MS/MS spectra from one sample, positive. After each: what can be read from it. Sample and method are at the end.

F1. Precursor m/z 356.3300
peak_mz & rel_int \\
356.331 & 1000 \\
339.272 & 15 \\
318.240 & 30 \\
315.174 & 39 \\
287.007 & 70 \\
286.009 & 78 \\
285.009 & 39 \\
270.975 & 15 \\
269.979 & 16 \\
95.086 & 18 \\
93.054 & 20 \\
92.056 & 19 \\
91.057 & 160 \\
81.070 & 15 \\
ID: Low-mass fragments fit 95.086 C7H11+, 93.054 C3H9O3+, 81.070 C6H9+. tR 629 s.

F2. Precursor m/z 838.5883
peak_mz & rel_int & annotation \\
277.216 & 740 & C18H29O2+ \\
233.190 & 581 & C16H25O+ \\
226.951 & 524 &  \\
177.112 & 160 & C8H17O4+ \\
175.097 & 253 & C8H15O4+ \\
165.092 & 157 & C10H13O2+ \\
158.964 & 247 &  \\
149.096 & 260 & C10H13O+ \\
147.081 & 430 & C10H11O+ \\
133.086 & 545 & C6H13O3+ \\
131.071 & 356 & C6H11O3+ \\
121.065 & 340 & C8H9O+ \\
89.060 & 780 & C4H9O2+ \\
87.044 & 1000 & C4H7O2+ \\
ID: Tentative composition C43H84NO14+. tR 642 s.

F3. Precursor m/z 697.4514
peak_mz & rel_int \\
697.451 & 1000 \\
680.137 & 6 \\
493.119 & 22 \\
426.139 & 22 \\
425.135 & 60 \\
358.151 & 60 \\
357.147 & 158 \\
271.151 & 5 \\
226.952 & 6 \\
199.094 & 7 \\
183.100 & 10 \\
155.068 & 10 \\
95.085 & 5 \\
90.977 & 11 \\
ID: Tentative composition C36H66NaO11+. Another ion of the same compound would help confirm this. tR 637 s.

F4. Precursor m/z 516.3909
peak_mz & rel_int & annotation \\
499.364 & 134 & C28H51O7+ loss of NH3 \\
311.184 & 316 &  \\
278.219 & 221 &  \\
277.216 & 1000 & C18H29O2+ \\
233.190 & 352 & C16H25O+ \\
225.149 & 279 & C13H21O3+ \\
205.122 & 205 & C13H17O2+ \\
165.091 & 203 & C10H13O2+ \\
149.096 & 153 & C10H13O+ \\
147.081 & 209 & C10H11O+ \\
133.086 & 232 &  \\
121.065 & 200 & C8H9O+ \\
89.060 & 536 &  \\
87.044 & 356 & C4H7O2+ \\
ID: C28H54NO7+; most likely C28H50O7 as [M+NH4]+. No structure assigned. tR 644 s.
Possible structures for C28H50O7 [M+NH4]+ (probability): CCOCCOCCOCCOCCOCCOCCOc1ccc(C(C)(C)CC(C)(C)C)cc1 (in silico) (0.07); CCCCCCCCCCc1ccc(OCCOCCOCCOCCOCCOCCO)cc1 (0.04); other (0.89)

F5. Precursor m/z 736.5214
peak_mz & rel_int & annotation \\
321.242 & 146 & C20H33O3+ \\
278.219 & 168 &  \\
277.216 & 817 & C18H29O2+ \\
233.190 & 755 & C16H25O+ \\
177.112 & 131 & C8H17O4+ \\
175.097 & 247 & C8H15O4+ \\
165.091 & 192 & C10H13O2+ \\
149.096 & 205 & C10H13O+ \\
147.081 & 340 & C10H11O+ \\
133.086 & 493 & C6H13O3+ \\
131.070 & 351 & C6H11O3+ \\
121.065 & 360 & C8H9O+ \\
89.060 & 728 & C4H9O2+ \\
87.044 & 1000 & C4H7O2+ \\
ID: C38H74NO12+; most likely C38H70O12 as [M+NH4]+. No structure assigned. tR 635 s.
Possible structures for C38H70O12 [M+NH4]+ (probability): CCCCCCCCCc1ccc(OCCOCCOCCOCCOCCOCCOCCOCCOCCOCCOCCOC)cc1 (0.18); other (0.82)

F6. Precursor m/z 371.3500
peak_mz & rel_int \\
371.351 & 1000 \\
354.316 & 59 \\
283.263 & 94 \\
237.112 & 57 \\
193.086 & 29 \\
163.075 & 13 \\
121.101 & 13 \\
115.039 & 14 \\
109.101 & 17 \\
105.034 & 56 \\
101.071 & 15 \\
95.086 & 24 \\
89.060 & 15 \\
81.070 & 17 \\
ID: Low-mass fragments fit 121.101 C9H13+, 115.039 C5H7O3+, 109.101 C8H13+, 101.071 C4H9N2O+, 95.086 C7H11+, 89.060 C4H9O2+, 81.070 C6H9+. Possible markers: 89.060 (polyethylene glycol unit). tR 619 s.

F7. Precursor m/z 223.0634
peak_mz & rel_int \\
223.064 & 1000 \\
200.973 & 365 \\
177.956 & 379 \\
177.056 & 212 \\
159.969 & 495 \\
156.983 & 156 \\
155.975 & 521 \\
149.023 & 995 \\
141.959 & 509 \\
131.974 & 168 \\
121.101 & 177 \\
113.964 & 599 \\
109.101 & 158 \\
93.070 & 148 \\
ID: Likely inorganic or metal-containing ion. A better scan would help confirm this. tR 631 s.

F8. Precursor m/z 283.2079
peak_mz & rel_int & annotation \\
283.207 & 1000 & C17H31OS+ (precursor) \\
242.284 & 106 &  \\
233.226 & 96 & C17H29+ loss of H2OS \\
163.148 & 66 & C12H19+ \\
149.133 & 80 & C11H17+ \\
135.117 & 70 & C10H15+ \\
123.117 & 79 & C9H15+ \\
121.101 & 65 & C9H13+ \\
109.101 & 118 & C8H13+ \\
107.086 & 62 & C8H11+ \\
97.101 & 57 & C7H13+ \\
95.086 & 133 & C7H11+ \\
83.086 & 57 & C6H11+ \\
81.070 & 111 & C6H9+ \\
ID: Tentative composition C17H31OS+. tR 638 s.

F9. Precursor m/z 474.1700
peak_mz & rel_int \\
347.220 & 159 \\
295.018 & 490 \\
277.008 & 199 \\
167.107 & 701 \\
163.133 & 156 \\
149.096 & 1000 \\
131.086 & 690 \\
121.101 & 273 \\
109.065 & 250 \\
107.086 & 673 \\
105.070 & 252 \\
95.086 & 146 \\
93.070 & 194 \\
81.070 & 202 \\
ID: Low-mass fragments fit 163.133 C8H19O3+, 131.086 C10H11+, 121.101 C9H13+, 107.086 C8H11+, 105.070 C8H9+, 95.086 C7H11+, 93.070 C7H9+, 81.070 C6H9+. tR 621 s.

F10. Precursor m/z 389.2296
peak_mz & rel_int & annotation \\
389.229 & 1000 & C21H34NaO5+ (precursor) \\
334.171 & 198 &  \\
333.167 & 812 & C17H26NaO5+ loss of C4H8 \\
309.203 & 44 & C16H30NaO4+ loss of C5H4O \\
255.195 & 34 & C15H27O3+ \\
203.127 & 96 & C10H19O4+ \\
189.112 & 36 & C9H17O4+ \\
184.889 & 95 &  \\
153.091 & 31 &  \\
125.098 & 65 &  \\
109.103 & 33 &  \\
107.087 & 32 &  \\
97.103 & 38 &  \\
95.087 & 37 &  \\
ID: Tentative composition C21H34NaO5+. tR 643 s.
Possible structures for C21H34O5 [M+Na]+ (probability): CCC(C)(C)C(=O)OC12CC3CC(CC(OC(=O)OC(C)(C)C)(C3)C1)C2 (0.10); other (0.90)

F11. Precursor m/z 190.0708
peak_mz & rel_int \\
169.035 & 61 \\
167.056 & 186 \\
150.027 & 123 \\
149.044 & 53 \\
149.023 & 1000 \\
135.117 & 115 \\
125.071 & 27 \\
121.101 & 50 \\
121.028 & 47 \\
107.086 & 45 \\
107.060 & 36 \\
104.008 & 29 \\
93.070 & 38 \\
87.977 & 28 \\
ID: Likely siloxane background ion. A better scan would help confirm this. tR 632 s.

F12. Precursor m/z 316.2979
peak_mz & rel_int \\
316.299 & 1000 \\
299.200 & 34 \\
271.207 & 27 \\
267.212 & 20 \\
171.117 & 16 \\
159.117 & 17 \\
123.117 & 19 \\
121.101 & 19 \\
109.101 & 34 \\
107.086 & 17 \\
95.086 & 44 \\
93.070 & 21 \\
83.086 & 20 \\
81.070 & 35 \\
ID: Low-mass fragments fit 159.117 C12H15+, 123.117 C9H15+, 121.101 C9H13+, 109.101 C8H13+, 107.086 C8H11+, 95.086 C7H11+, 93.070 C7H9+, 83.086 C6H11+, 81.070 C6H9+. tR 625 s.

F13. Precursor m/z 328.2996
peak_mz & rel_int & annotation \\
328.299 & 1000 & C23H38N+ (precursor) \\
311.239 & 15 &  \\
287.195 & 16 &  \\
283.209 & 37 &  \\
149.133 & 16 & C11H17+ \\
135.117 & 20 & C10H15+ \\
123.117 & 18 & C9H15+ \\
121.101 & 21 & C9H13+ \\
109.101 & 39 & C8H13+ \\
107.085 & 22 & C8H11+ \\
98.984 & 25 &  \\
95.086 & 45 & C7H11+ \\
83.086 & 19 & C6H11+ \\
81.070 & 44 & C6H9+ \\
ID: Tentative composition C23H38N+. tR 626 s.
Possible structures for C23H37N [M+H]+ (probability): C=CC=C1CCC2C(CCC3(C)C(C(C)=N)CCC23)C1(C)CCC (0.10); other (0.90)

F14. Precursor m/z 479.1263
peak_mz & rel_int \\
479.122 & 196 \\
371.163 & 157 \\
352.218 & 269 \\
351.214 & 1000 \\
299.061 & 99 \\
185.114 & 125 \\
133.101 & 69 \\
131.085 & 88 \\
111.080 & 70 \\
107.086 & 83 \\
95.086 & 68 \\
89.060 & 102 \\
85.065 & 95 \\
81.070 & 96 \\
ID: Low-mass fragments fit 133.101 C10H13+, 131.085 C10H11+, 107.086 C8H11+, 95.086 C7H11+, 89.060 C4H9O2+, 81.070 C6H9+. tR 627 s.

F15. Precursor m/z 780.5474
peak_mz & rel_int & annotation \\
357.148 & 391 & C24H21O3+ \\
278.219 & 143 &  \\
277.216 & 855 & C18H29O2+ \\
233.190 & 630 & C16H25O+ \\
191.107 & 103 & C12H15O2+ \\
175.096 & 277 & C8H15O4+ \\
165.090 & 101 & C10H13O2+ \\
147.080 & 371 & C10H11O+ \\
133.086 & 691 & C6H13O3+ \\
131.070 & 341 & C6H11O3+ \\
121.065 & 377 & C8H9O+ \\
117.091 & 100 & C6H13O2+ \\
89.060 & 847 & C4H9O2+ \\
87.044 & 1000 & C4H7O2+ \\
ID: C40H78NO13+; most likely C40H74O13 as [M+NH4]+. No structure assigned. tR 635 s.

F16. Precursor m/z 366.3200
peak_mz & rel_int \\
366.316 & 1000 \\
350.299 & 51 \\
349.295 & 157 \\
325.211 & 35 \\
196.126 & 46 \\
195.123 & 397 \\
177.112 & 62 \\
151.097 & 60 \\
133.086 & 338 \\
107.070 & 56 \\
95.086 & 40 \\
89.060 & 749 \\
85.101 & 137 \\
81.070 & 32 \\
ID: Losses from the precursor: NH3 to 349.295. Low-mass fragments fit 107.070 C4H11O3+, 95.086 C7H11+, 89.060 C4H9O2+, 85.101 C6H13+. Possible markers: 89.060 (polyethylene glycol unit). tR 637 s.

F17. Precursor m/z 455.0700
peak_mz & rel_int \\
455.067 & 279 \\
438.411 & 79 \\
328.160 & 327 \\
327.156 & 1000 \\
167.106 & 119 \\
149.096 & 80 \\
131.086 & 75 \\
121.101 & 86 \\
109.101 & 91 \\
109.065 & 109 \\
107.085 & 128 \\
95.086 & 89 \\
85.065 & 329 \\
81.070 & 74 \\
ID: Low-mass fragments fit 131.086 C10H11+, 121.101 C9H13+, 109.101 C8H13+, 107.085 C8H11+, 95.086 C7H11+, 81.070 C6H9+. tR 629 s.

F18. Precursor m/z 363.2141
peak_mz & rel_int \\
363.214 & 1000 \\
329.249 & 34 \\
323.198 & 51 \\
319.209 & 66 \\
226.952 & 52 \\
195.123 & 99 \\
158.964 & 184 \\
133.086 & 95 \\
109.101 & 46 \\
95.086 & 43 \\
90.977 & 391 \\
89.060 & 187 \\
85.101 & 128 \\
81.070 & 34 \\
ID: Low-mass fragments fit 109.101 C8H13+, 95.086 C7H11+, 89.060 C4H9O2+, 85.101 C6H13+, 81.070 C6H9+. Possible markers: 89.060 (polyethylene glycol unit). tR 635 s.

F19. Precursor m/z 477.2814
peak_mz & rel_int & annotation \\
477.280 & 1000 & C25H42NaO7+ (precursor) \\
445.291 & 19 &  \\
437.303 & 13 &  \\
422.224 & 30 &  \\
421.220 & 115 & C21H34NaO7+ loss of C4H8 \\
395.237 & 15 &  \\
349.196 & 17 &  \\
131.085 & 9 & C10H11+ \\
123.042 & 8 & C5H8NaO2+ \\
121.101 & 14 & C9H13+ \\
109.101 & 15 & C8H13+ \\
107.085 & 18 & C8H11+ \\
95.085 & 15 & C7H11+ \\
87.044 & 8 & C4H7O2+ \\
ID: C25H42NaO7+; most likely C25H42O7 as [M+Na]+. No structure assigned. Another ion of the same compound would help confirm this. tR 642 s.

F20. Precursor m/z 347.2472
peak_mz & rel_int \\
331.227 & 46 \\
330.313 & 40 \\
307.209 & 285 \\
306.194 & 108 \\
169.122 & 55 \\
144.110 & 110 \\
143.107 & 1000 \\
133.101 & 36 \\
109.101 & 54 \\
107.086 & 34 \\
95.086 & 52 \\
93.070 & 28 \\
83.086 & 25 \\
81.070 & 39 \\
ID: Low-mass fragments fit 109.101 C8H13+, 95.086 C7H11+. tR 629 s.

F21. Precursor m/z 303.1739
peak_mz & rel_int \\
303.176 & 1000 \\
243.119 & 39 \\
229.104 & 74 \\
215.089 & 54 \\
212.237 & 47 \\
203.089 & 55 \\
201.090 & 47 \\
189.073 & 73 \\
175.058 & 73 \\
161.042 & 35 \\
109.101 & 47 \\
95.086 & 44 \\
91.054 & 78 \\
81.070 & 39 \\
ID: Low-mass fragments fit 109.101 C8H13+, 95.086 C7H11+, 91.054 C7H7+, 81.070 C6H9+. Possible markers: 91.054 (benzyl or tropylium). tR 622 s.

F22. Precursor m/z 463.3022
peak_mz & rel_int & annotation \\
463.304 & 1000 & C25H44NaO6+ (precursor) \\
377.194 & 12 & C19H30NaO6+ loss of C6H14 \\
357.147 & 18 &  \\
337.163 & 19 & C16H26NaO6+ \\
335.219 & 7 & C18H32NaO4+ \\
199.094 & 9 & C8H16NaO4+ \\
153.091 & 7 & C9H13O2+ \\
127.037 & 13 & C4H8NaO3+ \\
119.086 & 7 & C9H11+ \\
111.042 & 17 & C4H8NaO2+ \\
107.085 & 7 & C8H11+ \\
90.977 & 10 &  \\
89.060 & 14 &  \\
81.070 & 7 & C6H9+ \\
ID: Tentatively CCCCCCCCCc1ccc(OCCOCCOCCOCCOCCO)cc1 or a related isomer (C25H44O6, [M+Na]+). Another ion of the same compound would help confirm this. tR 643 s.

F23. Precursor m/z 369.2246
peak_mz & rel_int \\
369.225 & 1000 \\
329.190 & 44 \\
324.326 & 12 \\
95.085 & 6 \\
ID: Tentative composition C18H34NaO6+. Another ion of the same compound would help confirm this. tR 628 s.

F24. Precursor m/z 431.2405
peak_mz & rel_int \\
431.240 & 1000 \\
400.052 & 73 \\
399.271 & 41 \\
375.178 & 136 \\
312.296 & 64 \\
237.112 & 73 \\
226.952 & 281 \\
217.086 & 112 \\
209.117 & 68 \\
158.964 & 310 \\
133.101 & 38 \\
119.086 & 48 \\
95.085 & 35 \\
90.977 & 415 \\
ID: Tentative composition C23H36NaO6+. Another ion of the same compound would help confirm this. tR 632 s.

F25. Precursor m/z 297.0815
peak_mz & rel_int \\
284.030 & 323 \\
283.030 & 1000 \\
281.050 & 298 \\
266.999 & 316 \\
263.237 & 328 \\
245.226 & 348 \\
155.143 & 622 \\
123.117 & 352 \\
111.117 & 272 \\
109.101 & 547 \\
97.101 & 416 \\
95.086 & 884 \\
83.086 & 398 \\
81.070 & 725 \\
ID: Low-mass fragments fit 95.086 C7H11+, 83.086 C6H11+, 81.070 C6H9+. tR 631 s.

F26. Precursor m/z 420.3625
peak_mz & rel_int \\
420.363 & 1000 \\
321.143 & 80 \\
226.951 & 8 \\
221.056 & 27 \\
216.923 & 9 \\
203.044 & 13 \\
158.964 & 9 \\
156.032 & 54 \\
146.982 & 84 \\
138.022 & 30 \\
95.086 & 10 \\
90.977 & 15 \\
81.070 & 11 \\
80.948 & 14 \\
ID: Low-mass fragments fit 95.086 C7H11+, 81.070 C6H9+. tR 631 s.

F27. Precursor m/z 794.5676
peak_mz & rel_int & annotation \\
278.219 & 150 &  \\
277.216 & 812 & C18H29O2+ \\
259.205 & 124 & C18H27O+ \\
234.193 & 138 &  \\
233.190 & 810 & C16H25O+ \\
175.097 & 247 & C8H15O4+ \\
165.091 & 196 & C10H13O2+ \\
149.096 & 172 & C10H13O+ \\
147.080 & 367 & C10H11O+ \\
133.086 & 461 & C6H13O3+ \\
131.070 & 344 & C6H11O3+ \\
121.065 & 374 & C8H9O+ \\
89.060 & 694 & C4H9O2+ \\
87.044 & 1000 & C4H7O2+ \\
ID: C41H80NO13+; most likely C41H76O13 as [M+NH4]+. No structure assigned. tR 641 s.

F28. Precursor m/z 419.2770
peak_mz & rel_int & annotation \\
419.277 & 1000 & C23H40NaO5+ (precursor) \\
379.227 & 19 &  \\
293.135 & 22 & C14H22NaO5+ \\
171.138 & 13 & C10H19O2+ \\
171.063 & 9 & C6H12NaO4+ \\
155.069 & 7 & C6H12NaO3+ \\
124.087 & 9 &  \\
121.101 & 8 & C9H13+ \\
109.101 & 12 & C8H13+ \\
107.085 & 11 & C8H11+ \\
101.071 & 40 &  \\
95.085 & 12 & C7H11+ \\
90.977 & 8 &  \\
81.070 & 12 & C6H9+ \\
ID: C23H40NaO5+; most likely C23H40O5 as [M+Na]+. No structure assigned. Another ion of the same compound would help confirm this. tR 644 s.

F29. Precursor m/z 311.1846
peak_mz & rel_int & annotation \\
311.185 & 40 & C17H27O5+ (precursor) \\
293.174 & 73 & C17H25O4+ loss of H2O \\
256.126 & 35 &  \\
255.122 & 181 & C13H19O5+ loss of C4H8 \\
238.115 & 154 &  \\
237.112 & 889 & C13H17O4+ loss of C4H10O \\
210.121 & 171 &  \\
209.117 & 1000 & C12H17O3+ \\
191.107 & 46 & C12H15O2+ \\
181.050 & 54 & C9H9O4+ \\
153.055 & 84 & C8H9O3+ \\
133.101 & 41 & C10H13+ \\
111.044 & 48 & C6H7O2+ \\
95.085 & 42 & C7H11+ \\
ID: Tentative composition C17H27O5+. tR 643 s.

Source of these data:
Source given for the study: environmental samples
Mass spectrometer: Q Exactive
Preparation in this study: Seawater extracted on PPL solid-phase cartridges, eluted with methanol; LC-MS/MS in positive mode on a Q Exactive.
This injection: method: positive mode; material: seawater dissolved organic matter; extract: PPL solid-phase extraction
Project: Marine DOM Hawaii K-Bay Survey
Accession: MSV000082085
